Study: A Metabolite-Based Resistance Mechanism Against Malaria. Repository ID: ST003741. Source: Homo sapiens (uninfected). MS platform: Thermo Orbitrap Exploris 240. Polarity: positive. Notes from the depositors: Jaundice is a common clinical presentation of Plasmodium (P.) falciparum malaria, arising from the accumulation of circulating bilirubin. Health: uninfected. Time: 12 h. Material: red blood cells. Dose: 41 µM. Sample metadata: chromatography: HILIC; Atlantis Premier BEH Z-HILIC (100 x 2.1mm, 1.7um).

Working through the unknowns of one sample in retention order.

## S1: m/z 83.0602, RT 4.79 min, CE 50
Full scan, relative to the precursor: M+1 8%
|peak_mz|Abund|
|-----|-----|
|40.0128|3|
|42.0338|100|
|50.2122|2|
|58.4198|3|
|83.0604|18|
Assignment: Ion formula C4H7N2+; adduct and structure open. This scan alone may not settle the call. (p = 0.98).
Peak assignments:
42.0338 C2H4N+ (C2H3N lost)
83.0604 precursor

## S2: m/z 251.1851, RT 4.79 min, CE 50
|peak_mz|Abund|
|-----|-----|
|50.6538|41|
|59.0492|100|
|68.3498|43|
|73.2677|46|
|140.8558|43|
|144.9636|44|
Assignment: Ion formula probably C12H27O5+. Some main peaks are unassigned, so the spectrum may be mixed.

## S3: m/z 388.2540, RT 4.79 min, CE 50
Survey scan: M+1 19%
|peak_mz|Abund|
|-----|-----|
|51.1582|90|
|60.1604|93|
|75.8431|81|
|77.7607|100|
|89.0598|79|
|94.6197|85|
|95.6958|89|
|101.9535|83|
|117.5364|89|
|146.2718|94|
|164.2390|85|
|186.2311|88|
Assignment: Ion formula probably C16H38NO9+. This scan alone may not settle the call. Some main peaks are unassigned, so the spectrum may be mixed.

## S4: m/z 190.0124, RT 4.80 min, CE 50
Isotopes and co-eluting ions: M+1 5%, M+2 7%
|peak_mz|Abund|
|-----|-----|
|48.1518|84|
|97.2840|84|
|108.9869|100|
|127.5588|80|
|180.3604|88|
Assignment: Ion formula C5H5KN5O+; adduct and structure open. This ion alone may not settle the call. Some main peaks are unassigned, so the spectrum may be mixed.

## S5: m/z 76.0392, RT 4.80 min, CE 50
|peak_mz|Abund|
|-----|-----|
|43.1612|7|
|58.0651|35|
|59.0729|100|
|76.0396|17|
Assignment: Ion formula C2H6NO2+; adduct and structure open. The spectrum may be mixed.

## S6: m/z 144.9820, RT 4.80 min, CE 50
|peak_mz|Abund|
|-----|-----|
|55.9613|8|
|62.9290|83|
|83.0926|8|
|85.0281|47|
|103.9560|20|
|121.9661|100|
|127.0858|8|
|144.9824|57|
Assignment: Likely inorganic or metal-containing ion. This scan alone may not settle the call. (p = 0.78)

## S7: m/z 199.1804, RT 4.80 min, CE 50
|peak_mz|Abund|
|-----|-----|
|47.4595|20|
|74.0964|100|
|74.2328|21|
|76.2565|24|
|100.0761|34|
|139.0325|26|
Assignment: Likely formula C11H22N2O ([M+H]+, ion C11H23N2O+). Likely class: Organic carbonic acids and derivatives. (p = 0.90).
Ranked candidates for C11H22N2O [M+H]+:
3-cyclohexyl-1,1-diethylurea, CCN(CC)C(=O)NC1CCCCC1: 37%
other: 63%
Peak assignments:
74.0964 C4H12N+ (C7H11NO lost)
100.0761 C5H10NO+ (C6H13N lost)

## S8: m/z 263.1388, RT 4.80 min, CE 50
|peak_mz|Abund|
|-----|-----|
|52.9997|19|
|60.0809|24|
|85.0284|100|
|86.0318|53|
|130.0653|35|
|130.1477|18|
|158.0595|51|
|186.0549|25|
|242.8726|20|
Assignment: Ion formula probably C14H19N2O3+. This scan alone may not settle the call. (p = 0.84) The spectrum may be mixed.
Peak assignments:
60.0809 C3H10N+
85.0284 C4H5O2+ (C10H14N2O lost)
130.0653 C9H8N+ (C5H11NO3 lost)
158.0595 C10H8NO+ (C4H11NO2 lost)
186.0549 C11H8NO2+ (C3H11NO lost)
